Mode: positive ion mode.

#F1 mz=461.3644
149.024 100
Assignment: Tentative composition C29H49O4+. This scan alone may not settle the call. Estimated probability 0.89. Retention 49.0 min.
Peaks: 149.024 = C8H5O3+

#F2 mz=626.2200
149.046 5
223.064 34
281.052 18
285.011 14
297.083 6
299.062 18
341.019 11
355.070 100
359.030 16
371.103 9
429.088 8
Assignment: No formula scored well. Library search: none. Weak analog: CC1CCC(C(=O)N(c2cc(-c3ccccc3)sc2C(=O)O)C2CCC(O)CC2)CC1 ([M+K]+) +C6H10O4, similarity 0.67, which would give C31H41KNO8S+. Retention 49.1 min.

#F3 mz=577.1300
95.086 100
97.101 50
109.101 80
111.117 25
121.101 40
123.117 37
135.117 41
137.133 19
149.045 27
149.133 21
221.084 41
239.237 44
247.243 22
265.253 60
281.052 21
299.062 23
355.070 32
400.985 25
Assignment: Small ions: 149.133 C11H17+, 137.133 C10H17+, 135.117 C10H15+, 123.117 C9H15+, 121.101 C9H13+, 111.117 C8H15+, 109.101 C8H13+, 97.101 C7H13+, 95.086 C7H11+. No formula scored well. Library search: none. Retention 49.5 min.

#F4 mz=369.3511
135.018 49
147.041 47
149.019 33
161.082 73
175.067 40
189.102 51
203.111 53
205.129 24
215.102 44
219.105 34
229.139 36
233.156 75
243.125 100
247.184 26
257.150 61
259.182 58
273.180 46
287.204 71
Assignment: Composition C27H45+; not identified further. This scan alone may not settle the call. Some main peaks are unassigned, so the spectrum may be mixed. Retention 49.6 min.

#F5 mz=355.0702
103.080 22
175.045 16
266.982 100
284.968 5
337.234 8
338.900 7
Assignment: Reads as siloxane background ion. This scan alone may not settle the call. Estimated probability 0.93. Retention 49.8 min.

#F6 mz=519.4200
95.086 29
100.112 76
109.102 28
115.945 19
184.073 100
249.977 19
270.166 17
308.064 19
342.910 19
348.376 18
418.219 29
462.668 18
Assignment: Small ions: 109.102 C8H13+, 100.112 C6H14N+, 95.086 C7H11+. No formula scored well. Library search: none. Retention 50.0 min.

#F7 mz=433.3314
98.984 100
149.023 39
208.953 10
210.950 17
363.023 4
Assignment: Tentative composition C27H45O4+. Some main peaks are unassigned, so the spectrum may be mixed. Retention 50.0 min.

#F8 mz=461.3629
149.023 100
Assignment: Tentative composition C29H49O4+. Estimated probability 0.74. Retention 50.0 min.
Peaks: 149.023 = C8H5O3+

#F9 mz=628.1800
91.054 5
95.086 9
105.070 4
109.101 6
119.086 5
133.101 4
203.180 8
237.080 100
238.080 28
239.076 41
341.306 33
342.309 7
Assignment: Small ions: 119.086 C9H11+, 109.101 C8H13+, 95.086 C7H11+, 91.054 C7H7+. No formula scored well. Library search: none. Retention 50.2 min.

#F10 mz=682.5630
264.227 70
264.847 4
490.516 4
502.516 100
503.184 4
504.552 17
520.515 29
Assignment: Reads as inorganic or metal-containing ion. Estimated probability 0.80. Retention 50.8 min.

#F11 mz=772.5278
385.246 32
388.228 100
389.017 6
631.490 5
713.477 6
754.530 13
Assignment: Composition C45H75NO7P+; not identified further. This scan alone may not settle the call. Estimated probability 0.95. Retention 51.2 min.
Peaks: 388.228 = C26H30NO2+

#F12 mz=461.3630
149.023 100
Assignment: Tentative composition C29H49O4+. Estimated probability 0.72. Retention 51.2 min.
Peaks: 149.023 = C8H5O3+
Ranked candidates for C29H48O4 [M+H]+: 0.20 1-O-decyl 2-O-undecyl benzene-1,2-dicarboxylate, CCCCCCCCCCCOC(=O)c1ccccc1C(=O)OCCCCCCCCCC | 0.07 1-O-decyl 2-O-(9-methyldecyl) benzene-1,2-dicarboxylate, CCCCCCCCCCOC(=O)c1ccccc1C(=O)OCCCCCCCCC(C)C | 0.04 CCCCCCCCCCCCCCOC(=O)c1ccccc1C(=O)OC(C)CCC(C)C | 0.04 2-O-(8-methylnonyl) 1-O-undecyl benzene-1,2-dicarboxylate, CCCCCCCCCCCOC(=O)c1ccccc1C(=O)OCCCCCCCC(C)C | 0.03 1-O-butyl 2-O-heptadecyl benzene-1,2-dicarboxylate, CCCCCCCCCCCCCCCCCOC(=O)c1ccccc1C(=O)OCCCC | 0.62 other

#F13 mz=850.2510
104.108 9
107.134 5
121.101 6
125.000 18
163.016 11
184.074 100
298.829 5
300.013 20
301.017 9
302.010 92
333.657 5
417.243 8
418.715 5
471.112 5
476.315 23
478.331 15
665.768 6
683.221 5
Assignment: Small ions: 121.101 C9H13+, 104.108 C5H14NO+. No formula scored well. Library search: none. Retention 51.4 min.

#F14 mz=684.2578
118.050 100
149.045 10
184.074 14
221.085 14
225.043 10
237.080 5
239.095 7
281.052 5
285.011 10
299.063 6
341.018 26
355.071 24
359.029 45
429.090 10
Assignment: Reads as siloxane background ion. Estimated probability 0.95. Retention 51.5 min.

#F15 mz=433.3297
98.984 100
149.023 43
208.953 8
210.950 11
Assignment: Tentative composition C27H45O4+. Some main peaks are unassigned, so the spectrum may be mixed. Retention 52.0 min.

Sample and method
Source: Mus musculus
MS platform: LTQ Orbitrap Velos
Time: 2 days
Material: lung
Method: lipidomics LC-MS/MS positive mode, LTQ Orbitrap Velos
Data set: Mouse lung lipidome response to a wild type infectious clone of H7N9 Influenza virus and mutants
